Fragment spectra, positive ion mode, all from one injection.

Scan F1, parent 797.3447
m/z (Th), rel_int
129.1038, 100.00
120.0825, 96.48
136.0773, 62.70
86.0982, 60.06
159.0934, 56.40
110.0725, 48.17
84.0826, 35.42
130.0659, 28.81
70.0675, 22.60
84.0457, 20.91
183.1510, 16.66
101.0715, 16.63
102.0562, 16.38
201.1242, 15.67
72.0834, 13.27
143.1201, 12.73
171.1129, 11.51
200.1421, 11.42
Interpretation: Ion formula probably C42H49N6O10+. Some main peaks are unassigned, so the spectrum may be mixed. RT = 317 s

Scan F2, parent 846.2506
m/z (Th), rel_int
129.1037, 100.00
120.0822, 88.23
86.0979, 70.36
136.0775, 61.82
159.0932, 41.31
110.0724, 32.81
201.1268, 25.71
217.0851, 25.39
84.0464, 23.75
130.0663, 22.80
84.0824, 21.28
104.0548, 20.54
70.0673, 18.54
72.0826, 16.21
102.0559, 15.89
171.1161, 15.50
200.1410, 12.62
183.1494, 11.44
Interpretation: By mass alone: 171.1161 C13H15+. RT = 318 s

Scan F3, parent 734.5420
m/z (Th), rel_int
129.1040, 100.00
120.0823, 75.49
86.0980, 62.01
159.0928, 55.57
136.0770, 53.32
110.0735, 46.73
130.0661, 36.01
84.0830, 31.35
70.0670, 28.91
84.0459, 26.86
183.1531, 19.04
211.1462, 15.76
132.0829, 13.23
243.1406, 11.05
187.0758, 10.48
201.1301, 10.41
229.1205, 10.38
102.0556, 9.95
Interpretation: By mass alone: 102.0556 C4H8NO2+. RT = 319 s

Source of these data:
Sample origin: Rattus sp.
Instrument: maXis
Preparation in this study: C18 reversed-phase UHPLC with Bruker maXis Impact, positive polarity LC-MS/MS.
Sample: material: pelvic floor muscle
Title: Rat Pelvic Floor Muscles Test Dataset Upload 2
Tags: rat, pelvic floor muscles, pregnancy
